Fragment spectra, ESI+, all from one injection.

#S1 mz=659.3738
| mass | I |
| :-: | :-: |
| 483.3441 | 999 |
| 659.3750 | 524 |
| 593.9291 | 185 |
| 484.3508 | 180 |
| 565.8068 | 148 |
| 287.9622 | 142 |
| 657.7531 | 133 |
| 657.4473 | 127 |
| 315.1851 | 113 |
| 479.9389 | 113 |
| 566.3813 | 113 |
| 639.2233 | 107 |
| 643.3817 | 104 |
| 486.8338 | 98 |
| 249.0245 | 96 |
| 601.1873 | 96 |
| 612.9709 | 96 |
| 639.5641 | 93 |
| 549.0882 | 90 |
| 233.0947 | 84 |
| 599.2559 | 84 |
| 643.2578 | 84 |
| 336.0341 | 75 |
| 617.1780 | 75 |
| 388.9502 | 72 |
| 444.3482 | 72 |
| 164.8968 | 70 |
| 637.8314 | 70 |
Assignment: Best ion formula, uncertain: C35H56NaO10+. A better scan would help confirm this. Estimated probability 0.81. Retention time: 285 s.
Peak formulas, by exact mass: 483.3441 = C29H48NaO4+; 659.3750 = C35H56NaO10+ (precursor)

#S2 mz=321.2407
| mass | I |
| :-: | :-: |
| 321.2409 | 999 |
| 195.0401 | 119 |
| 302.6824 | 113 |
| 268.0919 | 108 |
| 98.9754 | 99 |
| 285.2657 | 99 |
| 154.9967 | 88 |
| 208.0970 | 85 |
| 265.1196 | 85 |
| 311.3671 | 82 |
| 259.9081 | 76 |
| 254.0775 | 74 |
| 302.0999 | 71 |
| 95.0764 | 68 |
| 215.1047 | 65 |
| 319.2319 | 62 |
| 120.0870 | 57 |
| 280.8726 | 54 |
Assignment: Best ion formula, uncertain: C20H33O3+. A better scan would help confirm this. Retention time: 286 s.

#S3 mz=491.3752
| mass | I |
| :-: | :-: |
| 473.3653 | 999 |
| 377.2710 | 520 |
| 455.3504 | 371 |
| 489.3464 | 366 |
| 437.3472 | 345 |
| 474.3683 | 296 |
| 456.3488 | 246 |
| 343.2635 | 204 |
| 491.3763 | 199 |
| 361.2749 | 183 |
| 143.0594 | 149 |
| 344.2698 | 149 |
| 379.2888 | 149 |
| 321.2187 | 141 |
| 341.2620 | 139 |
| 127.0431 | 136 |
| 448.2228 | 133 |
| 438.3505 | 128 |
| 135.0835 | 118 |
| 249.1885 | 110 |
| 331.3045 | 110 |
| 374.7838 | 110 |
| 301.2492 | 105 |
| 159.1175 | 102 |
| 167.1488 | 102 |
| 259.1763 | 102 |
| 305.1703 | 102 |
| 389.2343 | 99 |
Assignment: Best ion formula, uncertain: C30H51O5+. Estimated probability 0.55. Retention time: 288 s.
Peak formulas, by exact mass: 159.1175 = C12H15+; 301.2492 = C21H33O+; 343.2635 = C23H35O2+; 361.2749 = C23H37O3+; 377.2710 = C23H37O4+; 379.2888 = C23H39O4+; 455.3504 = C30H47O3+ (2 H2O lost); 473.3653 = C30H49O4+ (H2O lost); 491.3763 = C30H51O5+ (precursor)

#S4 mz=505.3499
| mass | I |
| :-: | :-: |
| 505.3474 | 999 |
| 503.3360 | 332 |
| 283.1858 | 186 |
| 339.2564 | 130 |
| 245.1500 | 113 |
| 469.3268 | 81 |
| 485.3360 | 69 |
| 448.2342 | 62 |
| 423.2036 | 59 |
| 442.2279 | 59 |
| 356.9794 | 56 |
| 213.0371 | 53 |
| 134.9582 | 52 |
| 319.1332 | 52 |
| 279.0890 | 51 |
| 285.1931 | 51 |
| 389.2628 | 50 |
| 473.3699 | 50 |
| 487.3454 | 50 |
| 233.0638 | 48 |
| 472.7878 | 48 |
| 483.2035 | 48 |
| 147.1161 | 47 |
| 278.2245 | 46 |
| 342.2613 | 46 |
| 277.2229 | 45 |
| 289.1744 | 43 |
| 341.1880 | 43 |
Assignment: Best ion formula, uncertain: C28H50NaO6+. A better scan would help confirm this. Retention time: 292 s.

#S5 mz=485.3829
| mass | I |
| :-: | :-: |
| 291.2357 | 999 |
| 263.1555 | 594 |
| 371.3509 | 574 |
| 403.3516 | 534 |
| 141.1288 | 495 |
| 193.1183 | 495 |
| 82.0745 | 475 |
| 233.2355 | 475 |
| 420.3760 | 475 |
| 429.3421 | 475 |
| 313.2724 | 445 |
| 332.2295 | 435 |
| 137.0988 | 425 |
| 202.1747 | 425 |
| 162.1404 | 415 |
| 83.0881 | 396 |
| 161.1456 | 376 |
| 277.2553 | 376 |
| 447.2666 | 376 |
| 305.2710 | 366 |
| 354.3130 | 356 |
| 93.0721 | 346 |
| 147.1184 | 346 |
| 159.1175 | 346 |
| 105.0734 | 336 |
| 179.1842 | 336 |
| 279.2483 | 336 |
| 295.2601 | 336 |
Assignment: Best ion formula, uncertain: C28H53O6+. This ion alone may not settle the call. Much of the strong signal is not assigned to this ion. Retention time: 293 s.

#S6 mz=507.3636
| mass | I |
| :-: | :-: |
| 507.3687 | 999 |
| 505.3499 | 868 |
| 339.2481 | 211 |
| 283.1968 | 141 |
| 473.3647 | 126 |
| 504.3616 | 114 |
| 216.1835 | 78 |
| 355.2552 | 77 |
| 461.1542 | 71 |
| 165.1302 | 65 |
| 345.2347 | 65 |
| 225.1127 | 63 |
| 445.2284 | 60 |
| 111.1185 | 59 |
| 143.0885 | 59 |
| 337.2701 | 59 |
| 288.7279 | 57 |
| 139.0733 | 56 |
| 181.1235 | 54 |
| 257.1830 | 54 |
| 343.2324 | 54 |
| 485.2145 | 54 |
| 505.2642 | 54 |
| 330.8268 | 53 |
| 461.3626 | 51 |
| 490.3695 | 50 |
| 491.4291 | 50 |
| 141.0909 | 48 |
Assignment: Best ion formula, uncertain: C28H52NaO6+. A better scan would help confirm this. Retention time: 297 s.

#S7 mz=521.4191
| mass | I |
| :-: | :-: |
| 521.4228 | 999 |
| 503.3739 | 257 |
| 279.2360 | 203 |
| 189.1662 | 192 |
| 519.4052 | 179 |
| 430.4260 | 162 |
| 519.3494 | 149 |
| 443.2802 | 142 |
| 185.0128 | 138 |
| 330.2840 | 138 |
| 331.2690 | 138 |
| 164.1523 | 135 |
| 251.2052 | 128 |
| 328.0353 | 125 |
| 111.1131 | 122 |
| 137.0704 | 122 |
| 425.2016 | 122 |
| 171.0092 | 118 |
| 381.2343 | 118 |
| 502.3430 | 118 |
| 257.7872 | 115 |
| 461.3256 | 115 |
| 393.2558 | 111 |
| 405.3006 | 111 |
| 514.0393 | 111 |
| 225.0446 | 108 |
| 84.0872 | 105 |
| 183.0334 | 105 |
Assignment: Best ion formula, uncertain: C32H57O5+. A better scan would help confirm this. Much of the strong signal is not assigned to this ion. Retention time: 297 s.

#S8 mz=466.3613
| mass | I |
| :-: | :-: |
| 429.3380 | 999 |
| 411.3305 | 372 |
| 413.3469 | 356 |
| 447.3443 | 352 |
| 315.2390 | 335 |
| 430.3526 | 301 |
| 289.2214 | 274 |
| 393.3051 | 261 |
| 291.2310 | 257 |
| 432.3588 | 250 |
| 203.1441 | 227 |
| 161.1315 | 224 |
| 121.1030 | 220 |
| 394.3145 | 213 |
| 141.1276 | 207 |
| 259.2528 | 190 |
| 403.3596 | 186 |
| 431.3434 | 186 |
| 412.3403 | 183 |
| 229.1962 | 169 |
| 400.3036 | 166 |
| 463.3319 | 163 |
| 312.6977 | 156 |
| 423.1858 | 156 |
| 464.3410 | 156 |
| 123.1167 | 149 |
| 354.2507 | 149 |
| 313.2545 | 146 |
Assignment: Best ion formula, uncertain: C28H49O5+. What was isolated is the M+1 isotope of that ion. Retention time: 298 s.

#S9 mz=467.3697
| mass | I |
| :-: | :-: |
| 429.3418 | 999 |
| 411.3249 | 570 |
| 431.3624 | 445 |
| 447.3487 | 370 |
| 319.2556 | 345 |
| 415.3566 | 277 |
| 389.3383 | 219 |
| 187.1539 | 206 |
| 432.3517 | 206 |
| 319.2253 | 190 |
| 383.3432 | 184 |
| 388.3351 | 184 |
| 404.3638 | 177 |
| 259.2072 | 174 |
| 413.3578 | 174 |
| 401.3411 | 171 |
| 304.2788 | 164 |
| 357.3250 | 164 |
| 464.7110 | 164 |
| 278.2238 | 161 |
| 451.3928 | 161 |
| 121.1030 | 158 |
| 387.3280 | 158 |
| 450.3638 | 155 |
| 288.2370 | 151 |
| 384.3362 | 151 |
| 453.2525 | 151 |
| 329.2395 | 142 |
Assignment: Best ion formula, uncertain: C28H51O5+. A better scan would help confirm this. Much of the strong signal is not assigned to this ion. Retention time: 299 s.

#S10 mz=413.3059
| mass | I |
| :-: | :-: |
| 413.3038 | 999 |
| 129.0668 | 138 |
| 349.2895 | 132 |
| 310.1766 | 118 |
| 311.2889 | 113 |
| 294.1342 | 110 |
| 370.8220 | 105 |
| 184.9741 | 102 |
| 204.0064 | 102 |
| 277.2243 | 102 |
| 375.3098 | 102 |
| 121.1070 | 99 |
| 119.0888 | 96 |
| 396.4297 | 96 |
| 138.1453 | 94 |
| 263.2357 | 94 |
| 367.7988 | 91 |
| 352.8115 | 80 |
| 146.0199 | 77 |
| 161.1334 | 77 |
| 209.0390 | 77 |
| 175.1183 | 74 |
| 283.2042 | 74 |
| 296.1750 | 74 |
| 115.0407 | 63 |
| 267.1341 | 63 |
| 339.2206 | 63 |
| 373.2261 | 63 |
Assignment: Best ion formula, uncertain: C27H41O3+. A better scan would help confirm this. Retention time: 300 s.

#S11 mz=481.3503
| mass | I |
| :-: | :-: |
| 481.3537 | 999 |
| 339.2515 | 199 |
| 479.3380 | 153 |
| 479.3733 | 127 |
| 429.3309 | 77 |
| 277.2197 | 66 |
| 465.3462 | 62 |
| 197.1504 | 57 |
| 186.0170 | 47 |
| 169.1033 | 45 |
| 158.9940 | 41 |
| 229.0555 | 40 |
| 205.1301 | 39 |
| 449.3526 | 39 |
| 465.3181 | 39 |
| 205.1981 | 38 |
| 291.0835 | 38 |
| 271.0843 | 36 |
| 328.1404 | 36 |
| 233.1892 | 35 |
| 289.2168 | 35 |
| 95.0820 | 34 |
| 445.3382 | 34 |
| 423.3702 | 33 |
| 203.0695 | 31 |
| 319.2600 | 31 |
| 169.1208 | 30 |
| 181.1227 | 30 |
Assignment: Not annotated. Retention time: 301 s.

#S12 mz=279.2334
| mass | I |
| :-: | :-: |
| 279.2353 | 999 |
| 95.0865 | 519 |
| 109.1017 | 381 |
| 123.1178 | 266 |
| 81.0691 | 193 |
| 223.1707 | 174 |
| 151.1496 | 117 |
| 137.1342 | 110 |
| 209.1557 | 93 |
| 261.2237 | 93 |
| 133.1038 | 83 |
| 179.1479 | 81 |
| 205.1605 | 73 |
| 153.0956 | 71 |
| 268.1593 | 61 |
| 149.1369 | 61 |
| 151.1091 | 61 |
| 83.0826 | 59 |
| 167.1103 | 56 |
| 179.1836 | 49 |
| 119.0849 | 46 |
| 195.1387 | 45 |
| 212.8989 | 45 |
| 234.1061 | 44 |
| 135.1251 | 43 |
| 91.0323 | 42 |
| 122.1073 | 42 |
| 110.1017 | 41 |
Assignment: Composition C18H31O2+; not identified further. Class: Fatty Acyls. Estimated probability 1.00. Retention time: 302 s.
Peak formulas, by exact mass: 81.0691 = C6H9+; 95.0865 = C7H11+; 109.1017 = C8H13+; 119.0849 = C9H11+; 123.1178 = C9H15+; 137.1342 = C10H17+; 151.1496 = C11H19+; 195.1387 = C12H19O2+ (C6H12 lost); 205.1605 = C14H21O+ (C4H10O lost); 209.1557 = C13H21O2+ (C5H10 lost); 223.1707 = C14H23O2+ (C4H8 lost); 261.2237 = C18H29O+ (H2O lost)

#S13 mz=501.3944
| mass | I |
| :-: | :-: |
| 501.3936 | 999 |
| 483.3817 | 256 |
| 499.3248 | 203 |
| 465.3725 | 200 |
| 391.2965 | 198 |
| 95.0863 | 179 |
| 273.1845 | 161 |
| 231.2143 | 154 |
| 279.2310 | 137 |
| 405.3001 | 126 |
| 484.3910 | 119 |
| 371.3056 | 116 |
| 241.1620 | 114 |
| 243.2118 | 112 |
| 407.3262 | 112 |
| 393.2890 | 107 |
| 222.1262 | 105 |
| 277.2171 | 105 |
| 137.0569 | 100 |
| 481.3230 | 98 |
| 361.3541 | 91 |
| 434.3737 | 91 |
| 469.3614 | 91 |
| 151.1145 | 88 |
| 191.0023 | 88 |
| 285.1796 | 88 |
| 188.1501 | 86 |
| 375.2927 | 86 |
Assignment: Best ion formula, uncertain: C32H53O4+. A better scan would help confirm this. Estimated probability 0.71. Retention time: 304 s.
Peak formulas, by exact mass: 95.0863 = C7H11+; 243.2118 = C18H27+; 273.1845 = C18H25O2+; 277.2171 = C18H29O2+; 279.2310 = C18H31O2+; 375.2927 = C24H39O3+; 405.3001 = C25H41O4+ (C7H12 lost); 407.3262 = C29H43O+ (C3H10O3 lost); 465.3725 = C32H49O2+ (2 H2O lost); 483.3817 = C32H51O3+ (H2O lost); 501.3936 = C32H53O4+ (precursor)

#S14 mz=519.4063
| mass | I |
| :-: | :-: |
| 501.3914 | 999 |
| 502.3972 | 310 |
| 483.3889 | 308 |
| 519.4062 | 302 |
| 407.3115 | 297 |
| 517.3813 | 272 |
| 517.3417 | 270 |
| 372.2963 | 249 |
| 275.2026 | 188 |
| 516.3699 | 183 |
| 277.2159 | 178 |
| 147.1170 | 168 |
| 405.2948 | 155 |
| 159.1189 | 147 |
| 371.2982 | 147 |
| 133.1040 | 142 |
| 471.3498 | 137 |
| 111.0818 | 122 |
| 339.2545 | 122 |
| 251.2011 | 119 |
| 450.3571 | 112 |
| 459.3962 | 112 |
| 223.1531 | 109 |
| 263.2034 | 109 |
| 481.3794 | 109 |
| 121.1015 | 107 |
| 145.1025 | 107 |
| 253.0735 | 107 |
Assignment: Likely formula C32H54O5 ([M+H]+, ion C32H55O5+). A better scan would help confirm this. Estimated probability 0.79. Retention time: 304 s.
Peak formulas, by exact mass: 111.0818 = C7H11O+; 121.1015 = C9H13+; 145.1025 = C11H13+; 147.1170 = C11H15+; 223.1531 = C10H23O5+; 251.2011 = C16H27O2+; 263.2034 = C17H27O2+; 275.2026 = C18H27O2+; 277.2159 = C18H29O2+; 339.2545 = C20H35O4+; 371.2982 = C25H39O2+; 407.3115 = C25H43O4+; 471.3498 = C30H47O4+ (C2H8O lost); 483.3889 = C32H51O3+ (2 H2O lost); 501.3914 = C32H53O4+ (H2O lost); 519.4062 = C32H55O5+ (precursor)

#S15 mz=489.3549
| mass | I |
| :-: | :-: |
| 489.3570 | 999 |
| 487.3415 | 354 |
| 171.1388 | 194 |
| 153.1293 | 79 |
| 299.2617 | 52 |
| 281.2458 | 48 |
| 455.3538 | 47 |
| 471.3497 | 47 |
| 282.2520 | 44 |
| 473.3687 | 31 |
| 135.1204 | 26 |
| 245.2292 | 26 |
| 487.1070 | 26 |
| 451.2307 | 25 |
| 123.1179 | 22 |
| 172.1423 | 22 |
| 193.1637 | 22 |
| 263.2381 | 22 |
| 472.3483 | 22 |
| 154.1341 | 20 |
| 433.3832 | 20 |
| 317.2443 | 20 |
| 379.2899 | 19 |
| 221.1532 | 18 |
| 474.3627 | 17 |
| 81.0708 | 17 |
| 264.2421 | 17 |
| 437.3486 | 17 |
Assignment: Composition C30H49O5+; not identified further. A better scan would help confirm this. Retention time: 305 s.

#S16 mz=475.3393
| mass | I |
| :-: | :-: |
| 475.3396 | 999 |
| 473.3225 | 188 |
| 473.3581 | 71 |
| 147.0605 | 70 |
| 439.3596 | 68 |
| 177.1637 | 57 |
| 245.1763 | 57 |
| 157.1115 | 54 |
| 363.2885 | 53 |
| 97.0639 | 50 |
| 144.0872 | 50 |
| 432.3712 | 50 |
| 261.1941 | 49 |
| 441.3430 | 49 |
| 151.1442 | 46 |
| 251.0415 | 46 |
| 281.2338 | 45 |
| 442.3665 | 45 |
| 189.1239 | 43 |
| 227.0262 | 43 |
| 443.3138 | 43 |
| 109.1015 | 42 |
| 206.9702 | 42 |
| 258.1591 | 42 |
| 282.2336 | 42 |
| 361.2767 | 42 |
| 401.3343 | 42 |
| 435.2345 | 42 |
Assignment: Best ion formula, uncertain: C29H47O5+. A better scan would help confirm this. Retention time: 306 s.

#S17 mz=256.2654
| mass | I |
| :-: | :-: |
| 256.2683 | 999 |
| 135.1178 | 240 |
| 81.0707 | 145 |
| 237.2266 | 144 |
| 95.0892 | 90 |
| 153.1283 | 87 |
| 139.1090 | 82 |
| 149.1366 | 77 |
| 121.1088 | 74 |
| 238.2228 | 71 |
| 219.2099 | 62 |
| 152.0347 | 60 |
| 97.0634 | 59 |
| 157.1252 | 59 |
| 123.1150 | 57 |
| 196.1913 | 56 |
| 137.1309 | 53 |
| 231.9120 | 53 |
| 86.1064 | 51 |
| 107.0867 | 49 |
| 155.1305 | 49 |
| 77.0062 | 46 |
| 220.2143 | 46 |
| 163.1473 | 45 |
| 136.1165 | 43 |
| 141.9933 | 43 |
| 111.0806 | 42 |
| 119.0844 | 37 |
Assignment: Unknown. Retention time: 308 s.

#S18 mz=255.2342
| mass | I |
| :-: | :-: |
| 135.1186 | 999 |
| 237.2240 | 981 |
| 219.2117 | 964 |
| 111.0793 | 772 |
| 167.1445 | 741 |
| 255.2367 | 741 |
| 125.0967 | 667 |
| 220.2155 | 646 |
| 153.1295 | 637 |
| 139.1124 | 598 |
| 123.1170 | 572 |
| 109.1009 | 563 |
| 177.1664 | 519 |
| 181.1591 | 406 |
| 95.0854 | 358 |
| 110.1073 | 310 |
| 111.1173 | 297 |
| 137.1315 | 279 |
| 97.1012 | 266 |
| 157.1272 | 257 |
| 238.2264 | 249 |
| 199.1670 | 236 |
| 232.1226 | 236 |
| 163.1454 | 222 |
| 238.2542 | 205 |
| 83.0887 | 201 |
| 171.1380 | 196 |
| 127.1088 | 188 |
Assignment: Mass differences fit H2O to 237.2240, 2 H2O to 219.2117. Candidate ion formulas, none certain: C16H31O2+ 0.81. Assuming C16H31O2+: peaks explained: 237.2240 C16H29O+, 219.2117 C16H27+, 199.1670 C12H23O2+, 181.1591 C12H21O+, 171.1380 C10H19O2+, 167.1445 C11H19O+, 139.1124 C9H15O+, 137.1315 C10H17+, 135.1186 C10H15+, 125.0967 C8H13O+, 123.1170 C9H15+, 111.1173 C8H15+, 111.0793 C7H11O+, 109.1009 C8H13+, 97.1012 C7H13+, 95.0854 C7H11+. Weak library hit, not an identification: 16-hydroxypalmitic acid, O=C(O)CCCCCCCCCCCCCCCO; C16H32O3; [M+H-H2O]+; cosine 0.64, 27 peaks. Retention time: 309 s.

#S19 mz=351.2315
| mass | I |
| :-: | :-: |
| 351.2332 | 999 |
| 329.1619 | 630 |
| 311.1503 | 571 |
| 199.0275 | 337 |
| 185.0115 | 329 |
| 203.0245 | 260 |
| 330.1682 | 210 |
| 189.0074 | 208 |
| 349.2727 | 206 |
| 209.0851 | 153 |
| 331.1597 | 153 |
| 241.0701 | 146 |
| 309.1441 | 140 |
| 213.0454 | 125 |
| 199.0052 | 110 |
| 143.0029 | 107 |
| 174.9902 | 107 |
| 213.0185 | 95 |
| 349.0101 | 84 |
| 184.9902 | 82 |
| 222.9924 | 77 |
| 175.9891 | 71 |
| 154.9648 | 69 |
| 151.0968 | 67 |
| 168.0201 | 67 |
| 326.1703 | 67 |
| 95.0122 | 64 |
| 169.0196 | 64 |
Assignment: Best ion formula, uncertain: C22H32NaO2+. This ion alone may not settle the call. Much of the strong signal is not assigned to this ion. Retention time: 309 s.

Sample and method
Sample origin: Homo sapiens
MS platform: maXis
Preparation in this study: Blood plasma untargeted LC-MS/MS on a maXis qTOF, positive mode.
Clinical group: before antibiotics
Material: blood plasma
Time: 030 min after dosing
Method: LC-MS/MS positive mode maXis
Treatment: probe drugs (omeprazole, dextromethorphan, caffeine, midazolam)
Data set: INN - Drug Metabolism Blood
